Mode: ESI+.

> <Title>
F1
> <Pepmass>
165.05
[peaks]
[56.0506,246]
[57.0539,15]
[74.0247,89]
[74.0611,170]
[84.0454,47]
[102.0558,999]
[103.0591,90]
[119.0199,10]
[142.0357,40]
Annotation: Small ions: 102.0558 C4H8NO2+, 74.0247 C2H4NO2+. Retention time: 1050 s.

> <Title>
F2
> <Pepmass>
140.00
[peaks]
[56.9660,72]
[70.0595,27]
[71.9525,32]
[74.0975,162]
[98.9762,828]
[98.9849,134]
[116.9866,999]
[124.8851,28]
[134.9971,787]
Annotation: Likely inorganic or metal-containing ion. Retention time: 1053 s.

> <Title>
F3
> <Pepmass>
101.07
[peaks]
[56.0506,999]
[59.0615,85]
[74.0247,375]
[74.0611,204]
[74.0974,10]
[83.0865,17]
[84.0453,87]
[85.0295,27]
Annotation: Small ions: 84.0453 C4H6NO+, 74.0611 C3H8NO+, 59.0615 C2H7N2+. Retention time: 1053 s.

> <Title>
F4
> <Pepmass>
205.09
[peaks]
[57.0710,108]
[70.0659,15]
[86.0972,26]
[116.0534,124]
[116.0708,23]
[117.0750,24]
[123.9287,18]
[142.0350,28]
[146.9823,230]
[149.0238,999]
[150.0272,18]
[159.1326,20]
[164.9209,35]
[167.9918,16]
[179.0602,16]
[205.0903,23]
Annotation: Ion formula probably C8H14NO5+. What was isolated is the M+1 isotope of that ion. Retention time: 1054 s.

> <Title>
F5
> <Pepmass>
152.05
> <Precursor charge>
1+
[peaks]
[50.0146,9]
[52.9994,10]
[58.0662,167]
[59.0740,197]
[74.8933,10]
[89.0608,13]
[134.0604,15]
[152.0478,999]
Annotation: Small ions: 89.0608 C4H9O2+, 58.0662 C3H8N+. Retention time: 1054 s.

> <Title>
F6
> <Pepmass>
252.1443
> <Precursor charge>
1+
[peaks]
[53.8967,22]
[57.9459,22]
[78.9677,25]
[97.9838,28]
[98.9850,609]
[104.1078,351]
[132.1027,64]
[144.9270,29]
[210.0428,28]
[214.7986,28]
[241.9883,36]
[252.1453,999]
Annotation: Small ions: 132.1027 C6H14NO2+, 104.1078 C5H14NO+. Retention time: 1055 s.

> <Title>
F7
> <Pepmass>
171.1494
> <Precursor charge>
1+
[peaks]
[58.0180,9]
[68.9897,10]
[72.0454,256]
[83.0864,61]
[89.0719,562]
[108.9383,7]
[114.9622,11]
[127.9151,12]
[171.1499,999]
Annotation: Small ions: 89.0719 C3H9N2O+, 83.0864 C6H11+, 72.0454 C3H6NO+. Retention time: 1058 s.

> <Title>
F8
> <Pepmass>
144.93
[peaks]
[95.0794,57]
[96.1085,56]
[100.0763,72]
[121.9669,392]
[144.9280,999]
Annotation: Likely inorganic or metal-containing ion. This scan alone may not settle the call. Retention time: 1059 s.

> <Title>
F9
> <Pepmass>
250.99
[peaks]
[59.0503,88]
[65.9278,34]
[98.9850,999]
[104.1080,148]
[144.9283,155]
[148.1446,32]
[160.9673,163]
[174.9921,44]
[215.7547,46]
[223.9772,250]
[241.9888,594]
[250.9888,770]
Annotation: Likely inorganic or metal-containing ion. Retention time: 1060 s.

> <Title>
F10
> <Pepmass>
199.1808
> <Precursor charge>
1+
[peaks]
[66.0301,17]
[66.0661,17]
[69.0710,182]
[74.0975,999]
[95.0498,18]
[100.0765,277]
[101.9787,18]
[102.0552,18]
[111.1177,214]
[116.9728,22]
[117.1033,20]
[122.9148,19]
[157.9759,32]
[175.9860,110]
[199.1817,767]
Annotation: Small ions: 111.1177 C8H15+, 100.0765 C5H10NO+, 74.0975 C4H12N+, 69.0710 C5H9+. Retention time: 1060 s.

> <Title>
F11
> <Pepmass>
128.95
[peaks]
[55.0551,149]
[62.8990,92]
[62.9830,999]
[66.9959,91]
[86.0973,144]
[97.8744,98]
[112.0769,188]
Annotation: Unassigned. Retention time: 1063 s.

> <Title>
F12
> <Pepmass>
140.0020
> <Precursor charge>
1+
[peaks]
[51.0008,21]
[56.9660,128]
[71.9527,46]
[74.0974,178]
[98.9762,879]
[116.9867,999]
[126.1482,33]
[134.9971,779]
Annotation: Likely inorganic or metal-containing ion. Retention time: 1064 s.

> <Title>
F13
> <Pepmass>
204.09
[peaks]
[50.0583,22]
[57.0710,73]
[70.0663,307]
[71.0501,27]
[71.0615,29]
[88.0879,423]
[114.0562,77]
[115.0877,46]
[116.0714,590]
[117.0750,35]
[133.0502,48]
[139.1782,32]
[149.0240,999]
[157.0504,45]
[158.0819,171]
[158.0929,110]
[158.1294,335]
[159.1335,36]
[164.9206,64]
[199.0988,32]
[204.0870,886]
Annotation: Small ions: 88.0879 C3H10N3+, 70.0663 C4H8N+, 57.0710 C4H9+. Retention time: 1065 s.

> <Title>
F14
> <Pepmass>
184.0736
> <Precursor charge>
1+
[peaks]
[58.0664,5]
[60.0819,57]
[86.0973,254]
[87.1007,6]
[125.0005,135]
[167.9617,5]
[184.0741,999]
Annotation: Small ions: 86.0973 C5H12N+, 60.0819 C3H10N+. Retention time: 1066 s.

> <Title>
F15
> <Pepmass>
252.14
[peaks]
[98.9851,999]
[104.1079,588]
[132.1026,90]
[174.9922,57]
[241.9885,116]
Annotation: Small ions: 132.1026 C6H14NO2+, 104.1079 C5H14NO+. Retention time: 1067 s.

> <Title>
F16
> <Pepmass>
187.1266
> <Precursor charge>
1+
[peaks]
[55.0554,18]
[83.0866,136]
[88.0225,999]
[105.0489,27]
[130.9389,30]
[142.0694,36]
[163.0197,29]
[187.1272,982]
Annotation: Small ions: 83.0866 C6H11+. Retention time: 1068 s.

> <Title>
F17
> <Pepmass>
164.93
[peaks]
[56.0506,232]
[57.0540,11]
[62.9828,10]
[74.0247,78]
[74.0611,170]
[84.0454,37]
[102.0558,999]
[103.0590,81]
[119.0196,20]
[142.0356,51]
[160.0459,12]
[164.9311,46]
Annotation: Unassigned. Retention time: 1068 s.

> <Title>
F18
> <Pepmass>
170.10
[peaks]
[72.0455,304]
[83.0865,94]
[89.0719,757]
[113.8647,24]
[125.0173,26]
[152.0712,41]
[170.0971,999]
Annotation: Small ions: 83.0865 C6H11+. Retention time: 1068 s.

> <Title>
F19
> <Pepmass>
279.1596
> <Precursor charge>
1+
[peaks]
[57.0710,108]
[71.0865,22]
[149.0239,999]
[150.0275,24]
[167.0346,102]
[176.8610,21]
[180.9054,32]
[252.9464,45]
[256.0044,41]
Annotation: Small ions: 57.0710 C4H9+. Retention time: 1071 s.

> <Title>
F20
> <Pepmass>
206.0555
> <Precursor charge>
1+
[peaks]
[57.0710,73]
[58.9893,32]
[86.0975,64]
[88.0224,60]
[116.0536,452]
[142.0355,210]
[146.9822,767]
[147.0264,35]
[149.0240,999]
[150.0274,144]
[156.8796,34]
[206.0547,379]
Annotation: No confident match or formula. Retention time: 1072 s.

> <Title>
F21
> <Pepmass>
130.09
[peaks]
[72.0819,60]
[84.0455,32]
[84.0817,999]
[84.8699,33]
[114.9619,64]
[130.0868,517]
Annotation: No confident match or formula. Retention time: 1074 s.

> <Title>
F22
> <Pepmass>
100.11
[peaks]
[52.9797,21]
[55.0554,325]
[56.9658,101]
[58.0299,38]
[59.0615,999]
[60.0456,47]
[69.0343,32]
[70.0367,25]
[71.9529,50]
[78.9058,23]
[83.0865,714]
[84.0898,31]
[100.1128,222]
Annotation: No confident match or formula. Retention time: 1075 s.

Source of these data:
Organism: Paenibacillus_sp
Instrument: Q Exactive
Preparation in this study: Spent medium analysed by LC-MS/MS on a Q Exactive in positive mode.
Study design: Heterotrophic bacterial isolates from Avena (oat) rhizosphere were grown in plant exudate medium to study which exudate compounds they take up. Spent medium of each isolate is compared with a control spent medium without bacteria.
Material: spent medium
Treatment: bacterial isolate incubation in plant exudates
Strain: URHA0014
Method: Q Exactive, positive mode, LC-MS/MS
Title: Avena isolates exudates uptake
Tags: Avena, isolates, exudates, uptake
